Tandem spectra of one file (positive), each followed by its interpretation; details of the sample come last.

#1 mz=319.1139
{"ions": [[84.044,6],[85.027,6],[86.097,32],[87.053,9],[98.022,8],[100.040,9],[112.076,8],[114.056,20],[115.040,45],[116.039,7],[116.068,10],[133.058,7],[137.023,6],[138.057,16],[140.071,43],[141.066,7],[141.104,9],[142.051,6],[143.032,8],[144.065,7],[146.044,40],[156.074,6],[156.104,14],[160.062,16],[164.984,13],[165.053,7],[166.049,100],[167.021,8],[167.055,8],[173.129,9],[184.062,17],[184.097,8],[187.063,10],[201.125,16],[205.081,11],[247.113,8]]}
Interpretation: Small ions: 173.129 C8H17N2O2+, 160.062 C7H6N5+, 144.065 C6H10NO3+, 112.076 C6H10NO+, 100.040 C4H6NO2+, 86.097 C5H12N+, 84.044 C4H6NO+. Commonly read as 86.097 (leucine or isoleucine immonium), though other structures fit. Elutes at 0.6 min.

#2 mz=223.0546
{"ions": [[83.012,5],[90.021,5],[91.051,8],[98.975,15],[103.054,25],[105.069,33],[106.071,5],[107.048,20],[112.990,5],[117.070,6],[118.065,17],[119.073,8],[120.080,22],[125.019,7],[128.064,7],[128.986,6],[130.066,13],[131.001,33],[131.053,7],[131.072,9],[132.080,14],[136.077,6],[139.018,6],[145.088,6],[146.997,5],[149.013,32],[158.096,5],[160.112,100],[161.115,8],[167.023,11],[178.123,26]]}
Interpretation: Small ions: 120.080 C8H10N+, 118.065 C8H8N+, 117.070 C9H9+, 103.054 C8H7+. Commonly read as 120.080 (phenylalanine immonium), though other structures fit. Elutes at 0.8 min.

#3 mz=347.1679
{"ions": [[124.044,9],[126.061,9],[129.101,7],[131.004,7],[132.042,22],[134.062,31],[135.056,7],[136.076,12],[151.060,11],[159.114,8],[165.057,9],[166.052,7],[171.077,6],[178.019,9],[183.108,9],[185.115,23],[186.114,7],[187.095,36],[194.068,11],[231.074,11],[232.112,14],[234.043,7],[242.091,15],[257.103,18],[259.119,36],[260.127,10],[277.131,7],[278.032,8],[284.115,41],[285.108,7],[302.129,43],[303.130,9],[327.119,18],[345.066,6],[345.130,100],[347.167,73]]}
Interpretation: Composition C14H28NaO8+; not identified further. A better scan would help confirm this. Elutes at 0.8 min.

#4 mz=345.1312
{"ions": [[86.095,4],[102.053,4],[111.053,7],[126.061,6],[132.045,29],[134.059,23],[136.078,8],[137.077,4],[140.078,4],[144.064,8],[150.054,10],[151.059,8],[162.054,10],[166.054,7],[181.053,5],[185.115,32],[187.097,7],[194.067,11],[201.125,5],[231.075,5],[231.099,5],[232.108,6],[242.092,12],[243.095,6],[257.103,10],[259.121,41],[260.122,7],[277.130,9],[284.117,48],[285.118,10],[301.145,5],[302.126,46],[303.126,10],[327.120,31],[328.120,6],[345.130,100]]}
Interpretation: Mass differences fit H2O to 327.120. Elutes at 0.9 min.

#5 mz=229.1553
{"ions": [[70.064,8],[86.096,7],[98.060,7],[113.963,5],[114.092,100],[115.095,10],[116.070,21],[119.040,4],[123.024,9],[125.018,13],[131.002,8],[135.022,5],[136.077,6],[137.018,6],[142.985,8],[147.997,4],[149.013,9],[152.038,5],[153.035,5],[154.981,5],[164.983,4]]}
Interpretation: Ion C11H21N2O3+, likely [M+H]+ of C11H20N2O3; structure open. Class: Carboxylic acids and derivatives. A better scan would help confirm this. Elutes at 1.1 min.
Peaks:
70.064: C4H8N+
86.096: C5H12N+
98.060: C5H8NO+
114.092: C6H12NO+
116.070: C5H10NO2+

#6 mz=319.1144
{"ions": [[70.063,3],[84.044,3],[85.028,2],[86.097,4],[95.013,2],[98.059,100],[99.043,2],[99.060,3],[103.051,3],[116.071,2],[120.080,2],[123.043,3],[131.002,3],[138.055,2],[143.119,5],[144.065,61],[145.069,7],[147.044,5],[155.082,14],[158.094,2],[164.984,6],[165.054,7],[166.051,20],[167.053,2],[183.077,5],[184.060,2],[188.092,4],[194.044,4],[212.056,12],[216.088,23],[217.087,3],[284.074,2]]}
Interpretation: Ion C12H19N2O8+, likely [M+H]+ of C12H18N2O8; structure open. Elutes at 1.1 min.
Peaks:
98.059: C5H8NO+
144.065: C6H10NO3+
147.044: C9H7O2+
155.082: C7H11N2O2+
165.054: C9H9O3+
183.077: C8H11N2O3+
194.044: C9H8NO4+

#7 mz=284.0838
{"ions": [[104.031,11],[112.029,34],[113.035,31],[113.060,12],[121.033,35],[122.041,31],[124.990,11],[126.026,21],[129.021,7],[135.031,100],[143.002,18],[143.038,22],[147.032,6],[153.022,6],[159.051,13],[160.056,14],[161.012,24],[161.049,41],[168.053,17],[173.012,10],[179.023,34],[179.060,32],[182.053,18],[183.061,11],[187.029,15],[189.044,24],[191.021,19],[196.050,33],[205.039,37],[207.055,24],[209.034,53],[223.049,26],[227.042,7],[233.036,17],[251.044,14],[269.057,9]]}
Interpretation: No annotation. Elutes at 1.2 min.

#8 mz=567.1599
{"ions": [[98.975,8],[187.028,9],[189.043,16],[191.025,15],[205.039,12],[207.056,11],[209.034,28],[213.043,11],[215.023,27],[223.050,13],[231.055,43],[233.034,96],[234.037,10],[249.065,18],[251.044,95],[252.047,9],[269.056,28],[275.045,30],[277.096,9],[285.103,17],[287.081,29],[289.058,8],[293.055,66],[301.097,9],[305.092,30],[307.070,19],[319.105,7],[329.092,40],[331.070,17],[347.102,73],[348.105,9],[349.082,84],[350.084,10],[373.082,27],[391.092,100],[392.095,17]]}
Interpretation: Formula candidates: C26H28N2NaO11+, score 0.30. Elutes at 1.2 min.

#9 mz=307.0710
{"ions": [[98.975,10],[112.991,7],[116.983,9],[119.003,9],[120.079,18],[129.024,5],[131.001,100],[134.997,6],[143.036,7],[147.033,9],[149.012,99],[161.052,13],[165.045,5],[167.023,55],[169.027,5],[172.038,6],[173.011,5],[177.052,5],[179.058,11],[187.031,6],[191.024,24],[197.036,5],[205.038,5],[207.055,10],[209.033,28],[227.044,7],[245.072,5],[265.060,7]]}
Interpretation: Likely calcium adduct ion: CaC10H19O8+. Elutes at 1.3 min.

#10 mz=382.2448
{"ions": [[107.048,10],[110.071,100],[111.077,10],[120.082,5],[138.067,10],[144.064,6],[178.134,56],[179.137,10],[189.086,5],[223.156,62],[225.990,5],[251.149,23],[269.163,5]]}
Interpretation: [M+H]+ of C18H31N5O4; a weak lead is CCC(C)C(NC(=O)C(NC(=O)C(N)Cc1cnc[nH]1)C(C)CC)C(=O)O or something close to it. Class: Polypeptides. Elutes at 1.4 min.
Peaks:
107.048: C7H7O+
110.071: C5H8N3+
178.134: C10H16N3+
223.156: C11H19N4O+
251.149: C12H19N4O2+
Ranked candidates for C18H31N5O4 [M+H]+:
CC(C)CC(NC(=O)C(CC(C)C)NC(=O)C(N)Cc1cnc[nH]1)C(=O)O, p=0.16
CCC(C)C(NC(=O)C(CC(C)C)NC(=O)C(N)Cc1cnc[nH]1)C(=O)O, p=0.08
CCC(C)C(NC(=O)C(NC(=O)C(N)Cc1cnc[nH]1)C(C)CC)C(=O)O, p=0.08
CCC(C)C(NC(=O)C(N)Cc1cnc[nH]1)C(=O)NC(CC(C)C)C(=O)O, p=0.06
not listed, p=0.62

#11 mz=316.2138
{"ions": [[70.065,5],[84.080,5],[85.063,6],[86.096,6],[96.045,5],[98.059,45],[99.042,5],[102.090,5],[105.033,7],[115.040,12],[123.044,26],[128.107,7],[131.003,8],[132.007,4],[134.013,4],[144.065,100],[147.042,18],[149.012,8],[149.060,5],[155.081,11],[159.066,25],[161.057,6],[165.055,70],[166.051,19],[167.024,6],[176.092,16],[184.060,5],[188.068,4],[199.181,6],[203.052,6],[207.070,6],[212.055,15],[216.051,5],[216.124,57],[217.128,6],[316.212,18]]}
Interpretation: Ion formula probably C16H30NO5+. A better scan would help confirm this. Elutes at 1.5 min.
Peaks:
70.065: C4H8N+
84.080: C5H10N+
86.096: C5H12N+
96.045: C5H6NO+
98.059: C5H8NO+
105.033: C7H5O+
123.044: C7H7O2+
128.107: C7H14NO+
144.065: C6H10NO3+
149.060: C9H9O2+
159.066: C7H11O4+
165.055: C9H9O3+
176.092: C7H14NO4+
316.212: C16H30NO5+ precursor

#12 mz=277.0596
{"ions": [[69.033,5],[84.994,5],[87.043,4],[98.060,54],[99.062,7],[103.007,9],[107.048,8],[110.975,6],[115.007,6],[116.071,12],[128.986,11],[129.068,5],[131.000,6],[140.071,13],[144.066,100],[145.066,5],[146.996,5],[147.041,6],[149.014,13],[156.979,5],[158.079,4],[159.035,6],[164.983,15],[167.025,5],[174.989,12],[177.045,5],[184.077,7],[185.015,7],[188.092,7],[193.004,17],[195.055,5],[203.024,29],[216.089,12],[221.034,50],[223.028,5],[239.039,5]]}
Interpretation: Reads as metal adduct ion. A better scan would help confirm this. Elutes at 1.6 min.

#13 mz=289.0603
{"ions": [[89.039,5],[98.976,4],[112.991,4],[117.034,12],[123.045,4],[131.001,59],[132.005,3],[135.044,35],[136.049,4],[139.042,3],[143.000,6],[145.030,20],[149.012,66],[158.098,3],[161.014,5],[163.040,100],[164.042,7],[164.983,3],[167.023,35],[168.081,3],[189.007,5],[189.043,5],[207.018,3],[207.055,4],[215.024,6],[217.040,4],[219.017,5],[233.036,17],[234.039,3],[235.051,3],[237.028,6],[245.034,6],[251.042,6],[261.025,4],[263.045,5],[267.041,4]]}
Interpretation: Likely calcium adduct ion: CaC10H17O7+. Elutes at 1.9 min.

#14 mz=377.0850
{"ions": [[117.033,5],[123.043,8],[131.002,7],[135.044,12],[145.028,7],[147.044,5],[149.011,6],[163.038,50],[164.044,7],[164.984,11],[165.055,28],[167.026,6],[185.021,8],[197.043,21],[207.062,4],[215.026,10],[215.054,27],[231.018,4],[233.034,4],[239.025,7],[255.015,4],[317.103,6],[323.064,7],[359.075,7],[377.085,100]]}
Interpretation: Tentatively Chlorogenic Acid, O=C(C=Cc1ccc(O)c(O)c1)OC1CC(O)(C(=O)O)CC(O)C1O (C16H18O9, [M+Na]+). Elutes at 2.0 min.
Peaks:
117.033: C8H5O+
135.044: C8H7O2+
145.028: C9H5O2+
147.044: C9H7O2+
163.038: C9H7O3+
165.055: C9H9O3+
185.021: C9H6NaO3+
207.062: C9H12NaO4+
215.054: C9H11O6+
377.085: C16H18NaO9+ precursor
Ranked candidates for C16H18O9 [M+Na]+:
Chlorogenic Acid, O=C(C=Cc1ccc(O)c(O)c1)OC1CC(O)(C(=O)O)CC(O)C1O, p=0.67
Cryptochlorogenic acid, O=C(C=Cc1ccc(O)c(O)c1)OC1C(O)CC(O)(C(=O)O)CC1O, p=0.15
1-Caffeoylquinic acid, O=C(C=Cc1ccc(O)c(O)c1)OC1(C(=O)O)CC(O)C(O)C(O)C1, p=0.03
not listed, p=0.15

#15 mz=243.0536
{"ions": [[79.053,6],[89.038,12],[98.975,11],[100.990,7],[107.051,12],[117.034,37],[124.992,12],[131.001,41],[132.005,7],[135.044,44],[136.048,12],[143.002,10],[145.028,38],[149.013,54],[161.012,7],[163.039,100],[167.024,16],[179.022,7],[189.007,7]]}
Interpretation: Likely calcium adduct ion: CaC7H13N3O4+. Elutes at 2.0 min.

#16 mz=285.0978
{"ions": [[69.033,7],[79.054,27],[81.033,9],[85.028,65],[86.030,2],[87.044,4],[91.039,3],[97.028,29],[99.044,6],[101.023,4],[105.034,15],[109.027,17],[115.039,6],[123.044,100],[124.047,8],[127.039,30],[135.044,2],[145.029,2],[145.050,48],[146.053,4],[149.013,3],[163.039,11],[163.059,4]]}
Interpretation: [M+H]+ of C13H16O7; probably Benzoyl-beta-D-glucoside, O=C(OC1OC(CO)C(O)C(O)C1O)c1ccccc1 or a near isomer. Class: Organooxygen compounds. Elutes at 2.1 min.
Peaks:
69.033: C4H5O+
79.054: C6H7+
81.033: C5H5O+
85.028: C4H5O2+
97.028: C5H5O2+
99.044: C5H7O2+
105.034: C7H5O+
109.027: C6H5O2+
115.039: C5H7O3+
123.044: C7H7O2+
127.039: C6H7O3+
145.050: C6H9O4+
163.039: C9H7O3+
163.059: C6H11O5+
Ranked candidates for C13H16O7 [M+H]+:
Benzoyl-beta-D-glucoside, O=C(OC1OC(CO)C(O)C(O)C1O)c1ccccc1, p=0.75
not listed, p=0.25

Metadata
Organism: Malus domestica
Acquired on: maXis
Preparation in this study: Methanol-water or ethanol-water extraction with internal standards (sulfa drugs); C18 reversed-phase UHPLC, Bruker maXis Impact QTOF, positive electrospray, LC-MS/MS.
Material: apple cider
Method: maXis Impact HD, C18, positive
Strain: Granny
Extract: ethanol-water (9:1)
Tags: apple cider
Repository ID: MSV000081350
